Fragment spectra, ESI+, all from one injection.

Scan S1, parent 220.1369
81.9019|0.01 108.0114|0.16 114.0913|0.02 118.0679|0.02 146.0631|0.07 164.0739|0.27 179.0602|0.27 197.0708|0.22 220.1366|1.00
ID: Neutral losses: C4H8 to 164.0739. Low-mass fragments fit 114.0913 C6H12NO+. Formula: undetermined. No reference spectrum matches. Elutes at 200 s.

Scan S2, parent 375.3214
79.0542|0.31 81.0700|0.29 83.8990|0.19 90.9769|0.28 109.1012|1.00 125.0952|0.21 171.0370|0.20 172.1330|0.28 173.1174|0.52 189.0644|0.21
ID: Ion formula probably C20H43N2O4+. This ion alone may not settle the call. Estimated probability 0.59. Elutes at 340 s.

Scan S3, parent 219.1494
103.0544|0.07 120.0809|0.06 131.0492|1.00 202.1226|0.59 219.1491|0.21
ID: Neutral losses: NH3 to 202.1226. Tentatively Cinnamoyl putrescin, NCCCCNC(=O)C=Cc1ccccc1 (C13H18N2O, [M+H]+). Likely class: Cinnamic acids and derivatives. Estimated probability 0.67. Elutes at 119 s.
Ranked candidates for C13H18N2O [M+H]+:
- Cinnamoyl putrescin, NCCCCNC(=O)C=Cc1ccccc1, p=0.67
- not listed, p=0.33

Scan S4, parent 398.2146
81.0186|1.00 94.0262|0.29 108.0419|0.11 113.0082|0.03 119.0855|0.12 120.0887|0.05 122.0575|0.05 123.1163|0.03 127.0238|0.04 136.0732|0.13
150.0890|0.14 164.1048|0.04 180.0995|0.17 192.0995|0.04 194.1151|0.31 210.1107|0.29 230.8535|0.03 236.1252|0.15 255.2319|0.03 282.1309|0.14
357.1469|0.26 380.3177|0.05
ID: Low-mass fragments fit 119.0855 C9H11+. Tentative formulas, best first: C18H31F3NO5+, score 0.14. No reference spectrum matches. Elutes at 304 s.

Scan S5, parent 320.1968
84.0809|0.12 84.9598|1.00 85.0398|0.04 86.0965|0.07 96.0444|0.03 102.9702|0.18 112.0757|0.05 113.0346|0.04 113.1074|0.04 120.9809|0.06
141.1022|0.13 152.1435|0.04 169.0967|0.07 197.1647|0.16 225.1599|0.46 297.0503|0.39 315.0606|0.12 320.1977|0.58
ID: Low-mass fragments fit 141.1022 C7H13N2O+, 112.0757 C6H10NO+, 86.0965 C5H12N+, 84.0809 C5H10N+. Formula: undetermined. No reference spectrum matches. Elutes at 93 s.

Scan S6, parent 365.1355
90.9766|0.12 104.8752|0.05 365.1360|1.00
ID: Ion formula probably C20H22NaO5+. A better scan would help confirm this. Elutes at 249 s.

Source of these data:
Organism or sample type: Homo sapiens
MS platform: Q Exactive
Run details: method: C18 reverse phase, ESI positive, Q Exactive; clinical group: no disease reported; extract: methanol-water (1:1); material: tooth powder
Dataset: phase2 1000 teeth
